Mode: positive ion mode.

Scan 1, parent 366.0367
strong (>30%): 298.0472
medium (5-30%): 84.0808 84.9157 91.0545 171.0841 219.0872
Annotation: Fragments with one fitting formula: 91.0545 C7H7+, 84.0808 C5H10N+. Possible markers: 91.0545 (benzyl or tropylium). No formula scored well. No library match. Retention 2.9 min.

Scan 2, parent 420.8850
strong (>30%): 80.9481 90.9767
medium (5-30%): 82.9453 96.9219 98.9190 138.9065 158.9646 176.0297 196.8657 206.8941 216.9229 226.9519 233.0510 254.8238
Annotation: Reads as inorganic or metal-containing ion. Retention 0.3 min.

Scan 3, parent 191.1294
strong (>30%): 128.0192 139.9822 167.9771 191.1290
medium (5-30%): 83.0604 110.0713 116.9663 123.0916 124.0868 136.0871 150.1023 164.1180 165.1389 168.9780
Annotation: Best ion formula, uncertain: C10H15N4+. The call may need more than this one scan. Some main peaks are unassigned, so the spectrum may be mixed. Retention 0.1 min.

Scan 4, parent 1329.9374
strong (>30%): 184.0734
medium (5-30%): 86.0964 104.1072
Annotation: Fragments with one fitting formula: 104.1072 C5H14NO+, 86.0964 C5H12N+. Possible markers: 104.1072 (choline). No formula scored well. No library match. Retention 5.4 min.

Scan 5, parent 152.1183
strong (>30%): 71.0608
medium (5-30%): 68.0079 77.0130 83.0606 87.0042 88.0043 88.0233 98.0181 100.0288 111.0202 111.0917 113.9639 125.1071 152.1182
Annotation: Best ion formula, uncertain: C8H14N3+. A better scan would help confirm this. Retention 0.2 min.
Peak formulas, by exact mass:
71.0608: C3H7N2+ loss of C5H7N
77.0130: C4HN2+ loss of C4H13N
83.0606: C4H7N2+ loss of C4H7N
111.0917: C6H11N2+ loss of C2H3N
125.1071: C7H13N2+ loss of HCN
152.1182: C8H14N3+ (precursor)

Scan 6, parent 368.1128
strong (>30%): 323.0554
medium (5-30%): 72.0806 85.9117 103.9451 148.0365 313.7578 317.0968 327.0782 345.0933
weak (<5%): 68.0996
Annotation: Precursor loses C2H7N to 323.0554. Candidate ion formulas, none certain: C20H18NO6+ (42% of fragment height). Under C20H18NO6+: assigned ions: 323.0554 C18H11O6+, 72.0806 C4H10N+. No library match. Retention 1.9 min.

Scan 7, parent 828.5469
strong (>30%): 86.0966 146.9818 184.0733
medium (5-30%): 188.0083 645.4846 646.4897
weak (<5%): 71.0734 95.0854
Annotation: Best ion formula, uncertain: C46H80NNaO8P+. Likely class: Glycerophospholipids. Retention 5.2 min.
Peak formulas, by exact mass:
86.0966: C5H12N+
95.0854: C7H11+
146.9818: C2H5NaO4P+
188.0083: C4H8NNaO4P+

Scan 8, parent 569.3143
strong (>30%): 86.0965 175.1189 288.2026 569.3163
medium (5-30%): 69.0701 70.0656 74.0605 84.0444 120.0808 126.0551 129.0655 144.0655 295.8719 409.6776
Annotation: Fragments with one fitting formula: 144.0655 C6H10NO3+, 129.0655 C5H9N2O2+, 126.0551 C6H8NO2+, 120.0808 C8H10N+, 86.0965 C5H12N+, 84.0444 C4H6NO+, 74.0605 C3H8NO+, 70.0656 C4H8N+, 69.0701 C5H9+. Possible markers: 120.0808 (phenylalanine immonium), 86.0965 (leucine or isoleucine immonium). No formula scored well. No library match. Retention 2.4 min.

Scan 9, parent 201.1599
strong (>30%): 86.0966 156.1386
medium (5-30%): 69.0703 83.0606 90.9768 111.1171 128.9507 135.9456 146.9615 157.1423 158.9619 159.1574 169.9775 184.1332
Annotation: Best ion formula, uncertain: C10H21N2O2+. The call may need more than this one scan. Retention 2.3 min.
Peak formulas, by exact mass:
69.0703: C5H9+
83.0606: C4H7N2+
86.0966: C5H12N+
111.1171: C8H15+ loss of C2H6N2O2
156.1386: C9H18NO+ loss of CH3NO
184.1332: C10H18NO2+ loss of NH3

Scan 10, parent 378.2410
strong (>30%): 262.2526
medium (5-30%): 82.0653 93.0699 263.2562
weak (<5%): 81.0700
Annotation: Ion formula C18H37NO5P+; adduct and structure open. Retention 4.5 min.

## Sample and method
Organism: Rattus norvegicus
Mass spectrometer: Q Exactive
Preparation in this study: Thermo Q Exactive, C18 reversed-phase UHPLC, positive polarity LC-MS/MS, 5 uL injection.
Material: plasma
Method: C18 RP-UHPLC, Q Exactive, positive mode
